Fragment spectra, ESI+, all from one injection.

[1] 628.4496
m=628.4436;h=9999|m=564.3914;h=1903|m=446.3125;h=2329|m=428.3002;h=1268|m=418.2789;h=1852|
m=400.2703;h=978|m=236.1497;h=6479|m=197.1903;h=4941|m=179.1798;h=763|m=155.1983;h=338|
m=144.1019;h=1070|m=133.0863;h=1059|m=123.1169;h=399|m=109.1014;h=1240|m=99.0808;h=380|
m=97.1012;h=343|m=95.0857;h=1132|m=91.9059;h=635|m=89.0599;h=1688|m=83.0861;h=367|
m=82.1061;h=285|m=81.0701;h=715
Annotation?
By mass alone: 144.1019 C7H14NO2+, 133.0863 C6H13O3+, 123.1169 C9H15+, 109.1014 C8H13+, 99.0808 C6H11O+, 97.1012 C7H13+, 95.0857 C7H11+, 89.0599 C4H9O2+, 83.0861 C6H11+, 81.0701 C6H9+. Often a marker: 133.0863 (polyethylene glycol unit), 89.0599 (polyethylene glycol unit); isomers are possible. Retention time: 4.8 min.

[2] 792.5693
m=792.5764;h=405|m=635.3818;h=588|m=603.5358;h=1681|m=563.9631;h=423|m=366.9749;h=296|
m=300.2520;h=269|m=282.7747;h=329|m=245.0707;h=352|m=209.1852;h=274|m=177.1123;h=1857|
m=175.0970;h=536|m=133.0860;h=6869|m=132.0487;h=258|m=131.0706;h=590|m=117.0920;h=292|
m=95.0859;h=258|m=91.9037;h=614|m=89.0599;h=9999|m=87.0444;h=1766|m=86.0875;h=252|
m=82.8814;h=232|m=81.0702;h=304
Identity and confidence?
By mass alone: 133.0860 C6H13O3+, 131.0706 C6H11O3+, 89.0599 C4H9O2+, 87.0444 C4H7O2+. Often a marker: 133.0860 (polyethylene glycol unit), 89.0599 (polyethylene glycol unit); isomers are possible. Retention time: 4.8 min.

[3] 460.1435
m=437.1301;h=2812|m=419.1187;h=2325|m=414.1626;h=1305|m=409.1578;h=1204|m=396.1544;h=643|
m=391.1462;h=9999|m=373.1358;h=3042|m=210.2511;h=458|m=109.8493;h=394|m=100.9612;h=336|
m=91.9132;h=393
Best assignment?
Tentative formulas, best first: C17H27NNaO12+, score 0.24. Retention time: 4.7 min.

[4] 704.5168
m=704.5181;h=244 <precursor>|m=547.3303;h=927|m=283.1769;h=255|m=221.1387;h=359|m=177.1124;h=2159 <C8H17O4+>|
m=175.0968;h=344|m=133.0860;h=6757 <C6H13O3+>|m=131.0705;h=543 <C6H11O3+>|m=89.0599;h=9999 <C4H9O2+>|m=87.0444;h=1159 <C4H7O2+>
What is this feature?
Ion C34H74NO13+, likely [M+NH4]+ of C34H70O13; structure open. Likely class: Organooxygen compounds. Confidence 0.71. Retention time: 4.8 min.
Candidates for C34H70O13 [M+NH4]+, with the chance of each: CCCCCCCCCCOCCOCCOCCOCCOCCOCCOCCOCCOCCOCCOCCOCCO (29%); other (71%)

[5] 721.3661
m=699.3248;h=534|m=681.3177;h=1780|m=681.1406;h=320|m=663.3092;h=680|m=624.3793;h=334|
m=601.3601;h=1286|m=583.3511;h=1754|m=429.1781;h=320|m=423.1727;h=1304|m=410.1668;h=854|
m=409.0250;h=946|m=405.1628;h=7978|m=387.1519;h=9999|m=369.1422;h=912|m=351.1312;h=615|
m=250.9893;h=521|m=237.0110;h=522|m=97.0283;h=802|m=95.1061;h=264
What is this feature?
Tentative formulas, best first: C45H54O6P+, score 0.11. Retention time: 4.7 min.

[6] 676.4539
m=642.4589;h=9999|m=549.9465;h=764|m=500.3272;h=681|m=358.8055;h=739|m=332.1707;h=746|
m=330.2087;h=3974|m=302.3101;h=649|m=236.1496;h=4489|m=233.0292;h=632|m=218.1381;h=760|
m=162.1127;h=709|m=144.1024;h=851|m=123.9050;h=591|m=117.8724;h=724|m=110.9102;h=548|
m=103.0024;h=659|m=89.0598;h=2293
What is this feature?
Tentative formulas, best first: C33H68NNaO9P+, score 0.25. By mass alone: 162.1127 C7H16NO3+, 144.1024 C7H14NO2+, 103.0024 C3H3O4+, 89.0598 C4H9O2+. Often a marker: 89.0598 (polyethylene glycol unit); isomers are possible. Retention time: 4.6 min.

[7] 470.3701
m=453.3433;h=1571 <C23H49O8+ (NH3 lost)>|m=452.3384;h=677|m=409.3145;h=218|m=383.2678;h=215|m=327.2019;h=915 <C14H31O8+>|
m=259.2269;h=596|m=239.1489;h=218|m=236.1497;h=1969 <C10H22NO5+>|m=221.1387;h=242|m=215.2017;h=1039 <C13H27O2+>|
m=177.1129;h=1579 <C8H17O4+>|m=171.1747;h=328|m=133.0861;h=5229 <C6H13O3+>|m=127.1478;h=377|m=117.0913;h=287|
m=89.0599;h=9999 <C4H9O2+>|m=87.0442;h=371|m=85.1015;h=1849 <C6H13+>
Annotation?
Tentatively CCCCCCCCCOCCOCCOCCOCCOCCOCCOCCO (C23H48O8, [M+NH4]+). Likely class: Organooxygen compounds. Confidence 0.62. Retention time: 4.7 min.
Candidates for C23H48O8 [M+NH4]+, with the chance of each: CCCCCCCCCOCCOCCOCCOCCOCCOCCOCCO (62%); other (38%)

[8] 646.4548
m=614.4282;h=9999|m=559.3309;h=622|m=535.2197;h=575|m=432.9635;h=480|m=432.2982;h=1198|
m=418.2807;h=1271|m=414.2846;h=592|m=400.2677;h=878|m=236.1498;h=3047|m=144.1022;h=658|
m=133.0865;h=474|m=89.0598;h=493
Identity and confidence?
Tentative formulas, best first: C34H64NO10+, score 0.18. Neutral losses: CH4O to 614.4282. By mass alone: 144.1022 C7H14NO2+. Retention time: 4.7 min.

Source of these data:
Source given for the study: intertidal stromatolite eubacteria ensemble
Acquired on: Q Exactive
Preparation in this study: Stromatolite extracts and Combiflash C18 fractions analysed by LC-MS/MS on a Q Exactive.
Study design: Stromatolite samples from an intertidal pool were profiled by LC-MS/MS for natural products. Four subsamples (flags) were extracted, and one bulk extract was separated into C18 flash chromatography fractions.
Setting: intertidal pool
Title: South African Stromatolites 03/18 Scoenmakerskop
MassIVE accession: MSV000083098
